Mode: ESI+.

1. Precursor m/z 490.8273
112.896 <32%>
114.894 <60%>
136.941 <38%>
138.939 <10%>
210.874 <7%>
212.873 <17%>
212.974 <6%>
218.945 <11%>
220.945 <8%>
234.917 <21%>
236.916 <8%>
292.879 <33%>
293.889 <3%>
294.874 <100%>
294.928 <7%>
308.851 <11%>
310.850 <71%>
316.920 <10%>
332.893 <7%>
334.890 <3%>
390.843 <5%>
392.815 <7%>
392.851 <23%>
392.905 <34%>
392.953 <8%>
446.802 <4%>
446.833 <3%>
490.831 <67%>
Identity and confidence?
Reads as inorganic or metal-containing ion. (p = 0.80). Elutes at 0.4 min.

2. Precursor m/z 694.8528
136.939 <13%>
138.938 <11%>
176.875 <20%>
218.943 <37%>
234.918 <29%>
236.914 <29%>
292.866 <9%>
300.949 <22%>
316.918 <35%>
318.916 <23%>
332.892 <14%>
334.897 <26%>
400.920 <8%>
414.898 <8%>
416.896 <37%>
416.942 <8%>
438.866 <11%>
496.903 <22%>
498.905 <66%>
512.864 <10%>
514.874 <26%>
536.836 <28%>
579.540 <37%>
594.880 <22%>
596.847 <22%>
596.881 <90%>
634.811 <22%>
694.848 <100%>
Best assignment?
Reads as inorganic or metal-containing ion. (p = 0.80). Elutes at 0.4 min.

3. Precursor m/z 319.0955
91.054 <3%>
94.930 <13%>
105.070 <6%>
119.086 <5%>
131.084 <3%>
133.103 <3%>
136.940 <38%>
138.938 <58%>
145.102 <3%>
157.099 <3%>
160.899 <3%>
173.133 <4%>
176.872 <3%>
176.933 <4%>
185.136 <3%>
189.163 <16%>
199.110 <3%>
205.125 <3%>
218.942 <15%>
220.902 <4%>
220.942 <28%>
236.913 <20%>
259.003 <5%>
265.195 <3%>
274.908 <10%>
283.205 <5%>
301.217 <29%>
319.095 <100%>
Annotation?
By mass alone: 145.102 C11H13+, 119.086 C9H11+, 105.070 C8H9+, 91.054 C7H7+. Elutes at 0.5 min.

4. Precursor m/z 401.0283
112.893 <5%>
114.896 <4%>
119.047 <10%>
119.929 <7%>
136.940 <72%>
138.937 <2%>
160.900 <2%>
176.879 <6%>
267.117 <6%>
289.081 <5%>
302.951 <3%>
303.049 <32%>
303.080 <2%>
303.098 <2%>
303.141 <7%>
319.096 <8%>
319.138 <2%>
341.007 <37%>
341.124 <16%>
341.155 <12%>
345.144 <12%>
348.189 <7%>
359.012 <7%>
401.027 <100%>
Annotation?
Precursor loses C2H4O2 to 341.007. Elutes at 0.5 min.

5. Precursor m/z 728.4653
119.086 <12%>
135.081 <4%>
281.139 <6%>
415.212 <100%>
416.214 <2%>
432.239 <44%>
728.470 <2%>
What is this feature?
By mass alone: 119.086 C9H11+. Tentative formulas, best first: C42H67NO7P+ (100% of fragment height). Elutes at 0.7 min.

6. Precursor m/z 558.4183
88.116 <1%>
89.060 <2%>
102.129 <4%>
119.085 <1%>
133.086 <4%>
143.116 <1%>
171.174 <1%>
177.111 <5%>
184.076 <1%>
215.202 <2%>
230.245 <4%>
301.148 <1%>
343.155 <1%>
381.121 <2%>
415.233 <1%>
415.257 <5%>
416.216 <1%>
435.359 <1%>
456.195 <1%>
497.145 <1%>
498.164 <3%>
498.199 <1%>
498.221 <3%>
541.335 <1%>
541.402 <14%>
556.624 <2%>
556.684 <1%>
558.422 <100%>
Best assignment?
Ion formula probably C27H60NO10+. Elutes at 0.9 min.

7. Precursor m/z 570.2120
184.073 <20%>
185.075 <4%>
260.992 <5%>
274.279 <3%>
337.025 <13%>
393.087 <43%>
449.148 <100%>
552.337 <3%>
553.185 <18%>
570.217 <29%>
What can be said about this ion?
Tentative formulas, best first: C25H36N3O10S+ (90% of fragment height). Elutes at 1.1 min.

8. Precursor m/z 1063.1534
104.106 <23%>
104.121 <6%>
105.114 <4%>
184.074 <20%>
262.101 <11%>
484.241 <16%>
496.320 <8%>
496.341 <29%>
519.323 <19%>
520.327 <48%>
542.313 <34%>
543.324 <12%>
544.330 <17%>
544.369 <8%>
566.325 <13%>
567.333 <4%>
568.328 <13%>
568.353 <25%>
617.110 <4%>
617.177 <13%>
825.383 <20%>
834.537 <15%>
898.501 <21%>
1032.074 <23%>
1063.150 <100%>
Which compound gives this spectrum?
By mass alone: 105.114 C3H13N4+, 104.106 C5H14NO+. Often a marker: 104.106 (choline); isomers are possible. Elutes at 1.5 min.

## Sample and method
Run details: method: reversed phase LC-QTOF; run type: pooled QC
Data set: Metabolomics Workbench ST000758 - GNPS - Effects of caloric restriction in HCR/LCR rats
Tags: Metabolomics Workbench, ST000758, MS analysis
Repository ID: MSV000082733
